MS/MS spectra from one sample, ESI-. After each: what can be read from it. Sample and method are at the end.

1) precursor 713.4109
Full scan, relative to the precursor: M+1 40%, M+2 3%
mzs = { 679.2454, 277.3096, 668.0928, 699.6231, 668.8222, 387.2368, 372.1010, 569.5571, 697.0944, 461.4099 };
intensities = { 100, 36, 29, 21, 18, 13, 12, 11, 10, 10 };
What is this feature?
Ion formula probably C37H61O13-. Some main peaks are unassigned, so the spectrum may be mixed. Eluted at 5759 s. CE 35.

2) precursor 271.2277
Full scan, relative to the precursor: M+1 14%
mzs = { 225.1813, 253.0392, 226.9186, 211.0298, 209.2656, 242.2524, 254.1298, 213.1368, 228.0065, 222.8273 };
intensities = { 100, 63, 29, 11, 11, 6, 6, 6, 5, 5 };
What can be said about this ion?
Ion formula probably C16H31O3-. Some main peaks are unassigned, so the spectrum may be mixed. Eluted at 5806 s. CE 35.

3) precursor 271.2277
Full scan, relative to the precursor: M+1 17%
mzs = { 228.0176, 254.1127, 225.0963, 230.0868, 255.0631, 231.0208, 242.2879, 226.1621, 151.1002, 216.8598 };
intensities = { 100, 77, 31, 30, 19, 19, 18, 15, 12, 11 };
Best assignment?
Ion formula probably C16H31O3-. Some main peaks are unassigned, so the spectrum may be mixed. Eluted at 5840 s. CE 35.

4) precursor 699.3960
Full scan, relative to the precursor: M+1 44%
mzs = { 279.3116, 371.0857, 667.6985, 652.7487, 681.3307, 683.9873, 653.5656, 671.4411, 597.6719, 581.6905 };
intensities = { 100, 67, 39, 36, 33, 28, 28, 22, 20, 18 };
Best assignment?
Ion formula probably C36H59O13-. Some main peaks are unassigned, so the spectrum may be mixed. Eluted at 5805 s. CE 35.

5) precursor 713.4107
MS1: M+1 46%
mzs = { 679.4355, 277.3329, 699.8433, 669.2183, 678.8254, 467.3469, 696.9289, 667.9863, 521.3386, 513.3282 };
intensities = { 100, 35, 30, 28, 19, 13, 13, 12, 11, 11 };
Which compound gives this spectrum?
Ion formula probably C37H61O13-. A better scan would help confirm this. Some main peaks are unassigned, so the spectrum may be mixed. Eluted at 5756 s. CE 35.

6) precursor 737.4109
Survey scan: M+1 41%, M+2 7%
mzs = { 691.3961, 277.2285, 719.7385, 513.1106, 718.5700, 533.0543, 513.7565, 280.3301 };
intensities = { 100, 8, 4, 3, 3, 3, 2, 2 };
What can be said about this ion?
Ion formula probably C39H61O13-. Eluted at 5794 s. CE 35.

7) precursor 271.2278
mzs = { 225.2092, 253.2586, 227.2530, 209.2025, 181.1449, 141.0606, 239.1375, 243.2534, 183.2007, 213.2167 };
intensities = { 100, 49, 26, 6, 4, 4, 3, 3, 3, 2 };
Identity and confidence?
Ion formula probably C16H31O3-. A better scan would help confirm this. Some main peaks are unassigned, so the spectrum may be mixed. Eluted at 5882 s. CE 35.

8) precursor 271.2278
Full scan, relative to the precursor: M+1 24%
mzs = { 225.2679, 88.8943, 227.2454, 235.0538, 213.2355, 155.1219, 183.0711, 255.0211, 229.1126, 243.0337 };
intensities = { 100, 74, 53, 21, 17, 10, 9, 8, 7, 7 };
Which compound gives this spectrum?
Ion formula probably C16H31O3-. Some main peaks are unassigned, so the spectrum may be mixed. Eluted at 5769 s. CE 35.

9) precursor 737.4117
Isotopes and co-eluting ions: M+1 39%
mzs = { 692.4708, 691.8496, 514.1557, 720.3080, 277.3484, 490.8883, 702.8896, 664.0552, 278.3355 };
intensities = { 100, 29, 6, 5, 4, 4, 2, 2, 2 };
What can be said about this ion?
Ion formula probably C39H61O13-. A better scan would help confirm this. Some main peaks are unassigned, so the spectrum may be mixed. Eluted at 5804 s. CE 35.

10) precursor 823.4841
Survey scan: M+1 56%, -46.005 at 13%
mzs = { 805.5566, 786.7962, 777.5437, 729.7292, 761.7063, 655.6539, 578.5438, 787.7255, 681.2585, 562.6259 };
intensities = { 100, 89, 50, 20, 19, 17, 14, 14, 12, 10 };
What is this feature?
Ion formula probably C44H71O14-. Some main peaks are unassigned, so the spectrum may be mixed. Eluted at 5761 s. CE 35.

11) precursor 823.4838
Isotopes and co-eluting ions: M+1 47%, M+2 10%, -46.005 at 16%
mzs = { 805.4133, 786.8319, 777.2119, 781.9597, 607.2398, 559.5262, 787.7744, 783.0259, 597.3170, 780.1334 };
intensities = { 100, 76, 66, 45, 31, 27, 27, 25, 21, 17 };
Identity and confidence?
Ion formula probably C44H71O14-. Some main peaks are unassigned, so the spectrum may be mixed. Eluted at 5884 s. CE 35.

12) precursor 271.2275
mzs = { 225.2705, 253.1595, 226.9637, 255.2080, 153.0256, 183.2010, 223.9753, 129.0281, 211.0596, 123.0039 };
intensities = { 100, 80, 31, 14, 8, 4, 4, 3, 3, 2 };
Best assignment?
Ion formula probably C16H31O3-. A better scan would help confirm this. Some main peaks are unassigned, so the spectrum may be mixed. Eluted at 5884 s. CE 35.

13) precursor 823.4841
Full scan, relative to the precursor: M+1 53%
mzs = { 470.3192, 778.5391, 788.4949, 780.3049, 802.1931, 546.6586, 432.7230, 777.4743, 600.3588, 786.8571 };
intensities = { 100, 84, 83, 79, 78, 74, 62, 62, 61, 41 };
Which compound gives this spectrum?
Ion formula probably C44H71O14-. Some main peaks are unassigned, so the spectrum may be mixed. Eluted at 5765 s. CE 35.

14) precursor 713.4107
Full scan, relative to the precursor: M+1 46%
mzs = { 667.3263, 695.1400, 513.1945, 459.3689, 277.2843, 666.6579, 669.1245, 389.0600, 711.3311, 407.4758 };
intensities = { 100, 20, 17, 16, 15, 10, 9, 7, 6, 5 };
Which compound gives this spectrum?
Ion formula probably C37H61O13-. A better scan would help confirm this. Some main peaks are unassigned, so the spectrum may be mixed. Eluted at 5755 s. CE 35.

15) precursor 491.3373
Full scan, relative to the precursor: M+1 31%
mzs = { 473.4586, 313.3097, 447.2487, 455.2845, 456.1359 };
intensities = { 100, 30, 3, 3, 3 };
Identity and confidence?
Ion formula probably C29H47O6-. Some main peaks are unassigned, so the spectrum may be mixed. Eluted at 5874 s. CE 35.

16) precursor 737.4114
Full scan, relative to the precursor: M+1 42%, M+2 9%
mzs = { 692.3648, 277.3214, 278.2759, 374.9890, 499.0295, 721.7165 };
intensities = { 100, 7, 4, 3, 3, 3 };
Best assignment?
Ion formula probably C39H61O13-. A better scan would help confirm this. Some main peaks are unassigned, so the spectrum may be mixed. Eluted at 5801 s. CE 35.

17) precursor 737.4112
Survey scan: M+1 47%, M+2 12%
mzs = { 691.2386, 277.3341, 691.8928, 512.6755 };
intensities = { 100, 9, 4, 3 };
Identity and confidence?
Ion formula probably C39H61O13-. A better scan would help confirm this. Some main peaks are unassigned, so the spectrum may be mixed. Eluted at 5796 s. CE 35.

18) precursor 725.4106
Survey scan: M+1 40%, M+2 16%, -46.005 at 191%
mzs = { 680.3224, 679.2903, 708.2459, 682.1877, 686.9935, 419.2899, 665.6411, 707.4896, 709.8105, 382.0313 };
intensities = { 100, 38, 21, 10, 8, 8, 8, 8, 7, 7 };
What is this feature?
Ion formula probably C38H61O13-. Some main peaks are unassigned, so the spectrum may be mixed. Eluted at 5754 s. CE 35.

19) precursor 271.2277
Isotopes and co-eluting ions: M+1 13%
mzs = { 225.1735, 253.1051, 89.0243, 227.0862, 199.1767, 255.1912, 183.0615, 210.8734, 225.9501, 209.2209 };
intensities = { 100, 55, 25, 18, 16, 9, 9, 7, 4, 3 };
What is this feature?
The ion is C16H31O3-. Some main peaks are unassigned, so the spectrum may be mixed. Eluted at 5767 s. CE 35.

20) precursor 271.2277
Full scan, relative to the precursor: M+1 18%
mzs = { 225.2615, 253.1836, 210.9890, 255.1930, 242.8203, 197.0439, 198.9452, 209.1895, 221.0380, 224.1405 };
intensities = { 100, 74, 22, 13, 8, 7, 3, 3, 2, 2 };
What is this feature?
The ion is C16H31O3-. A better scan would help confirm this. Some main peaks are unassigned, so the spectrum may be mixed. Eluted at 5844 s. CE 35.

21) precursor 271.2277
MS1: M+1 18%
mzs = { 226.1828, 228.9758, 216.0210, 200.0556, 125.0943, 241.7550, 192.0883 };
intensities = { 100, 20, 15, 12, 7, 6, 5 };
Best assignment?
Ion formula probably C16H31O3-. Some main peaks are unassigned, so the spectrum may be mixed. Eluted at 5845 s. CE 35.

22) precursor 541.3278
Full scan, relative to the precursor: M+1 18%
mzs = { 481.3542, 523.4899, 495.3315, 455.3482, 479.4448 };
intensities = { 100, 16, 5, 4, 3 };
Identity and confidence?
Ranked ion formulas (unconfirmed): C23H51N4O6P2- (score 0.46, explains 59%). Eluted at 5768 s. CE 35.

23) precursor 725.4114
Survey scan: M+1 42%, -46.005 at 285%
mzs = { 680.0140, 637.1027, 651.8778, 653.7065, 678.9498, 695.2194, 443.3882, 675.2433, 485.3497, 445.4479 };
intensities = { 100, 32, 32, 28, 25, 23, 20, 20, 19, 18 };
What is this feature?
Ion formula probably C38H61O13-. Some main peaks are unassigned, so the spectrum may be mixed. Eluted at 5785 s. CE 35.

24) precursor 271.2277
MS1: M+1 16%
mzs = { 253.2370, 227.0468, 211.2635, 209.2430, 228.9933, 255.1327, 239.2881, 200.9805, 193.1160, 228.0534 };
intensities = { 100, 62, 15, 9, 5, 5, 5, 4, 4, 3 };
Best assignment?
Ion formula probably C16H31O3-. Some main peaks are unassigned, so the spectrum may be mixed. Eluted at 5847 s. CE 35.

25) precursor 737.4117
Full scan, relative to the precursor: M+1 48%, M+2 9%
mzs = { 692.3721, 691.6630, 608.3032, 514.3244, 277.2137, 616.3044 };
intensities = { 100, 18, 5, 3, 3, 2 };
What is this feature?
Ion formula probably C39H61O13-. A better scan would help confirm this. Eluted at 5799 s. CE 35.

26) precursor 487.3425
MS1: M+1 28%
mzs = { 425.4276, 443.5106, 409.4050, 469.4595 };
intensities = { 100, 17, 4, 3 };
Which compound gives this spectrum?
Ion formula probably C30H47O5-. Some main peaks are unassigned, so the spectrum may be mixed. Eluted at 5762 s. CE 35.

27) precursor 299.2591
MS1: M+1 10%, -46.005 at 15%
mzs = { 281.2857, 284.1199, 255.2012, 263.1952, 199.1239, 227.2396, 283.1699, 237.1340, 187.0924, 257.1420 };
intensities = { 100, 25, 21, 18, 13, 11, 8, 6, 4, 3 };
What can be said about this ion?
Ion formula probably C18H35O3-. Some main peaks are unassigned, so the spectrum may be mixed. Eluted at 5832 s. CE 35.

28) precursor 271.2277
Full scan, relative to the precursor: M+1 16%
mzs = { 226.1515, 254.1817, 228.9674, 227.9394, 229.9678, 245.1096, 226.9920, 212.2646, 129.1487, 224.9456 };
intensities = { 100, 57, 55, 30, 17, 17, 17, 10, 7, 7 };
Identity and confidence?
Ion formula probably C16H31O3-. Some main peaks are unassigned, so the spectrum may be mixed. Eluted at 5842 s. CE 35.

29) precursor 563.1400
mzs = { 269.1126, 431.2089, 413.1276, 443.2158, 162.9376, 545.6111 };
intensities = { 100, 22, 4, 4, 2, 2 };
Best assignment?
Ion formula probably C26H27O14-. A better scan would help confirm this. Some main peaks are unassigned, so the spectrum may be mixed. The spectrum may be mixed. Eluted at 5880 s. CE 35.

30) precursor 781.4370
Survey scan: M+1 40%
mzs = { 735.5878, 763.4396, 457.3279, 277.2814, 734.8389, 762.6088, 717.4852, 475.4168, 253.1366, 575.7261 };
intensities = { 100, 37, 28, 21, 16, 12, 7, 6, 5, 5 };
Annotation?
Ion formula probably C41H65O14-. Some main peaks are unassigned, so the spectrum may be mixed. Eluted at 5789 s. CE 35.

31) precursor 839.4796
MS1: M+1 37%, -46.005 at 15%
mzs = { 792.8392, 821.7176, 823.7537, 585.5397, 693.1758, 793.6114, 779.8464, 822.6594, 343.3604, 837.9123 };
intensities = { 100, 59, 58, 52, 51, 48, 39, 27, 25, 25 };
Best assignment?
Ion formula probably C44H71O15-. Some main peaks are unassigned, so the spectrum may be mixed. Eluted at 5783 s. CE 35.

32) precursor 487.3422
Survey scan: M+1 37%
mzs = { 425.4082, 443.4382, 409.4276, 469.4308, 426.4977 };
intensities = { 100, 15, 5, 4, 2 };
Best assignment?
Ion formula probably C30H47O5-. A better scan would help confirm this. Some main peaks are unassigned, so the spectrum may be mixed. Eluted at 5756 s. CE 35.

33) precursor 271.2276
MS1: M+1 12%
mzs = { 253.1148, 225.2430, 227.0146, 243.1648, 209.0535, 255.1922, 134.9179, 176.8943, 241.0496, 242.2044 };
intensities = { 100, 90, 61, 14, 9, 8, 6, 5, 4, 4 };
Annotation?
Ion formula probably C16H31O3-. Some main peaks are unassigned, so the spectrum may be mixed. Eluted at 5809 s. CE 35.

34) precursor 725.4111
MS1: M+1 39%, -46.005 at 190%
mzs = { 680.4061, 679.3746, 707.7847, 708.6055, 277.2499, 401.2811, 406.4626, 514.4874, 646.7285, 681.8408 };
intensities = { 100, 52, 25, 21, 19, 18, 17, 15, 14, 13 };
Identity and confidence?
Ion formula probably C38H61O13-. A better scan would help confirm this. Some main peaks are unassigned, so the spectrum may be mixed. Eluted at 5751 s. CE 35.

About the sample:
Listed for the study as a whole: Petroselinum crispum, blank sample
MS platform: LTQ-FT (Thermo Fisher Scientific)
Sample metadata: cultivar: Paramount; organism: Petroselinum crispum; treatment: cultivation shelf grown, 15N labeled; tissue: shoot
Data set: LC-MS analysis of parsley
Accession: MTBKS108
